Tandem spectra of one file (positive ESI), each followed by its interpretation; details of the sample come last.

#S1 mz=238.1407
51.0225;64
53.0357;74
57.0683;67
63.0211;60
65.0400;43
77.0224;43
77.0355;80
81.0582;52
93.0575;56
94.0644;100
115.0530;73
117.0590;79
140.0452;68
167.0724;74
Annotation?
Fragments with one fitting formula: 77.0224 C2H5O3+, 57.0683 C4H9+. Retention time: 1.9 min.

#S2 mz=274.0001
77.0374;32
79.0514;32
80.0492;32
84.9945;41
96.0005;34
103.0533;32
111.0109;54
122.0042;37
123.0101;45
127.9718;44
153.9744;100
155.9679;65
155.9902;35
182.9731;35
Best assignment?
No annotation. Retention time: 1.8 min.

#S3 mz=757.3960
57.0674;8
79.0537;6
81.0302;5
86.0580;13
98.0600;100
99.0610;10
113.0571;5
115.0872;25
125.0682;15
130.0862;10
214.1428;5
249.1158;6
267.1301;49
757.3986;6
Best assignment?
Tentative formulas, best first: C44H50FN8O3+ 0.49; C41H51F2N8O4+ 0.49. Fragments with one fitting formula: 115.0872 C5H11N2O+. Retention time: 3.0 min.

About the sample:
Organism: Antarctic bacteria
MS platform: Agilent QTOF
Treatment: lipopolysaccharide (LPS)
Medium: M2
Project: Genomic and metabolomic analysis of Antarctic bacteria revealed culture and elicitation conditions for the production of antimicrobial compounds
